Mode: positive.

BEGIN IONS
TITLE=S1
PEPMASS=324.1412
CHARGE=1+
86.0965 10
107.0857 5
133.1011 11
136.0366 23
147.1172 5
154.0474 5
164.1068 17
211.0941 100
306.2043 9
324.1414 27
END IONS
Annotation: Ion formula probably C14H23NNaO6+. Confidence 0.59. RT 3.1 min.
Assigned peaks: m/z 86.0965 C5H12N+ | m/z 107.0857 C8H11+ | m/z 133.1011 C10H13+ | m/z 136.0366 C5H7NNaO2+ | m/z 147.1172 C11H15+ | m/z 154.0474 C5H9NNaO3+ | m/z 164.1068 C10H14NO+ | m/z 211.0941 C9H16NaO4+ | m/z 324.1414 C14H23NNaO6+ (precursor)

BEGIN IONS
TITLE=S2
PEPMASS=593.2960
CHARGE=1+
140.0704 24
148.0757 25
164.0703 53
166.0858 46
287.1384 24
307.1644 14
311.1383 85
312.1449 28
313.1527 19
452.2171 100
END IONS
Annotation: Ion C32H41N4O7+, likely [M+H]+ of C32H40N4O7; structure open. Confidence 0.88. RT 3.1 min.
Assigned peaks: m/z 140.0704 C7H10NO2+ | m/z 148.0757 C9H10NO+ | m/z 164.0703 C9H10NO2+ | m/z 166.0858 C9H12NO2+ | m/z 287.1384 C16H19N2O3+ | m/z 307.1644 C16H23N2O4+ | m/z 311.1383 C18H19N2O3+ | m/z 312.1449 C15H22NO6+ | m/z 313.1527 C15H23NO6+• | m/z 452.2171 C25H30N3O5+

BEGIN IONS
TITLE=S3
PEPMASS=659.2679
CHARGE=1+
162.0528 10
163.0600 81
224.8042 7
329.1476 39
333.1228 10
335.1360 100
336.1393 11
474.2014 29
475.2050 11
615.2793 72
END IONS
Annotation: Ion formula probably C33H40N4NaO9+. Likely class: Tetrapyrroles and derivatives. Confidence 0.74. RT 3.2 min.
Assigned peaks: m/z 162.0528 C7H9NNaO2+ | m/z 163.0600 C6H11O5+ | m/z 329.1476 C16H22N2NaO4+ | m/z 333.1228 C20H17N2O3+ | m/z 615.2793 C32H40N4NaO7+

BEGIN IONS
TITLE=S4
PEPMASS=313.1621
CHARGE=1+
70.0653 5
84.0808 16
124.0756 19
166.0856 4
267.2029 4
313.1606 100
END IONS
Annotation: Low-mass fragments fit 124.0756 C7H10NO+, 84.0808 C5H10N+, 70.0653 C4H8N+. No formula scored well. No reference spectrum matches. RT 3.2 min.

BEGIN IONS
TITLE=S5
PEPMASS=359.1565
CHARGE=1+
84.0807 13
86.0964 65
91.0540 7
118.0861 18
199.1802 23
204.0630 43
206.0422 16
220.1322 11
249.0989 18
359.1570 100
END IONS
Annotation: Ion formula probably C17H24N2NaO5+. Confidence 0.53. RT 3.2 min.
Assigned peaks: m/z 84.0807 C5H10N+ | m/z 86.0964 C5H12N+ | m/z 91.0540 C7H7+ | m/z 118.0861 C5H12NO2+ | m/z 204.0630 C9H11NNaO3+ | m/z 206.0422 C8H9NNaO4+ | m/z 220.1322 C13H18NO2+ | m/z 359.1570 C17H24N2NaO5+ (precursor)

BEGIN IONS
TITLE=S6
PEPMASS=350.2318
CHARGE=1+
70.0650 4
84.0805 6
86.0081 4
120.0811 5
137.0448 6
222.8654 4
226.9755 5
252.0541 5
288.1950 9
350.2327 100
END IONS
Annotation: Ion formula probably C20H32NO4+. RT 3.2 min.

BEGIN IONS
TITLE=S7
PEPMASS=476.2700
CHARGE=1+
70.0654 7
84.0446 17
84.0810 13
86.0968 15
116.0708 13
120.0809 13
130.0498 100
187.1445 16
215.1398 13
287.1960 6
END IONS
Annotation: Low-mass fragments fit 130.0498 C5H8NO3+, 120.0809 C8H10N+, 116.0708 C5H10NO2+, 86.0968 C5H12N+, 84.0810 C5H10N+, 84.0446 C4H6NO+, 70.0654 C4H8N+. No formula scored well. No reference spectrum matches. RT 3.2 min.

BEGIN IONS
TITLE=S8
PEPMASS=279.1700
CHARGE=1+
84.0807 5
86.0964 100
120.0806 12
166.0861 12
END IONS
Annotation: Tentatively H-Ile-Phe, CCC(C)C(N)C(=O)NC(Cc1ccccc1)C(=O)O or a related isomer (C15H22N2O3, [M+H]+). Confidence 0.53. RT 3.2 min.
Possible structures for C15H22N2O3 [M+H]+ (probability): H-Ile-Phe, CCC(C)C(N)C(=O)NC(Cc1ccccc1)C(=O)O 0.15 | H-Leu-Phe-OH, CC(C)CC(N)C(=O)NC(Cc1ccccc1)C(=O)O 0.04 | something else 0.81
Assigned peaks: m/z 84.0807 C5H10N+ | m/z 86.0964 C5H12N+ | m/z 120.0806 C8H10N+ | m/z 166.0861 C9H12NO2+

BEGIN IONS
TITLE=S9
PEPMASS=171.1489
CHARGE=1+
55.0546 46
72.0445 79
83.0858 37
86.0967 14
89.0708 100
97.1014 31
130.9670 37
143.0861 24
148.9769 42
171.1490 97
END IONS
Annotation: Ion C9H19N2O+, likely [M+H]+ of C9H18N2O; structure open. Confidence 0.87. RT 3.2 min.
Possible structures for C9H18N2O [M+H]+ (probability): 3-Cyclohexyl-1,1-dimethylurea, CN(C)C(=O)NC1CCCCC1 0.20 | something else 0.80
Assigned peaks: m/z 55.0546 C4H7+ | m/z 72.0445 C3H6NO+ | m/z 83.0858 C6H11+ | m/z 86.0967 C5H12N+ | m/z 89.0708 C3H9N2O+ | m/z 97.1014 C7H13+ | m/z 171.1490 C9H19N2O+ (precursor)

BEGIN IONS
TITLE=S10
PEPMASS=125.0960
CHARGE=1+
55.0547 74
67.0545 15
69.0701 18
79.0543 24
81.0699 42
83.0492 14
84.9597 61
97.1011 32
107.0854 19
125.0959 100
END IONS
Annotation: Ion C8H13O+, likely [M+H]+ of C8H12O; structure open. Confidence 0.79. RT 3.2 min.
Assigned peaks: m/z 55.0547 C4H7+ | m/z 67.0545 C5H7+ | m/z 69.0701 C5H9+ | m/z 79.0543 C6H7+ | m/z 81.0699 C6H9+ | m/z 83.0492 C5H7O+ | m/z 97.1011 C7H13+ | m/z 107.0854 C8H11+ | m/z 125.0959 C8H13O+ (precursor)

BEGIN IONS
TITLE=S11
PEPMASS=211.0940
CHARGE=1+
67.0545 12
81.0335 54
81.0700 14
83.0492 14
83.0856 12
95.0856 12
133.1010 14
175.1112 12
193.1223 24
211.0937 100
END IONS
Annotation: Ion formula probably C9H16NaO4+. Confidence 0.76. RT 3.2 min.
Possible structures for C9H16O4 [M+Na]+ (probability): Azelaic acid, O=C(O)CCCCCCCC(=O)O 0.26 | Suberic acid monomethyl ester, COC(=O)CCCCCCC(=O)O 0.04 | something else 0.70
Assigned peaks: m/z 67.0545 C5H7+ | m/z 81.0335 C5H5O+ | m/z 81.0700 C6H9+ | m/z 83.0492 C5H7O+ | m/z 83.0856 C6H11+ | m/z 95.0856 C7H11+ | m/z 211.0937 C9H16NaO4+ (precursor)

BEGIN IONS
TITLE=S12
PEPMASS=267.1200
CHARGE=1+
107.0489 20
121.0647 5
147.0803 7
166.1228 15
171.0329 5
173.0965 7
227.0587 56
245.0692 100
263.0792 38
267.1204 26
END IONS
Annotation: Composition C12H20NaO5+; not identified further. This ion alone may not settle the call. Much of the strong signal is not assigned to this ion. RT 3.2 min.

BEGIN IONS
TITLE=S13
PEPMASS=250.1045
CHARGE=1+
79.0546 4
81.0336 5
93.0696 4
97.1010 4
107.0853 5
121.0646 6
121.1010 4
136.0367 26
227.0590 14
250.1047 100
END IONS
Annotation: Ion formula probably C11H17NNaO4+. Confidence 0.74. RT 3.2 min.
Assigned peaks: m/z 79.0546 C6H7+ | m/z 81.0336 C5H5O+ | m/z 93.0696 C7H9+ | m/z 97.1010 C7H13+ | m/z 107.0853 C8H11+ | m/z 121.0646 C8H9O+ | m/z 121.1010 C9H13+ | m/z 136.0367 C5H7NNaO2+ | m/z 250.1047 C11H17NNaO4+ (precursor)

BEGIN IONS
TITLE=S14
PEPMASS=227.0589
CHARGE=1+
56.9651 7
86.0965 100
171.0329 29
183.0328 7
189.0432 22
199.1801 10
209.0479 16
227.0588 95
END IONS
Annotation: Likely metal adduct ion. This scan alone may not settle the call. Confidence 0.95. RT 3.3 min.

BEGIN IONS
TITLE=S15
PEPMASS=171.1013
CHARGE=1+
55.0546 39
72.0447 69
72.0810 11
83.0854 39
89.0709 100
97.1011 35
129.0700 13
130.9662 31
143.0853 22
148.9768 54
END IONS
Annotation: Composition C9H15O3+; not identified further. This scan alone may not settle the call. RT 3.3 min.

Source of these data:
Organism or sample type: Mus musculus
MS platform: Q Exactive
This injection: time: post stress; latitude and longitude as deposited: 42.06 N, 87.67 W; sleep: sleep deprivation; extract: methanol-water (1:1); method: C18 reverse phase, positive mode, Q Exactive; strain: C57BL/6N; material: stool; treatment: MV
Project: ONR Primary - Stool
Accession: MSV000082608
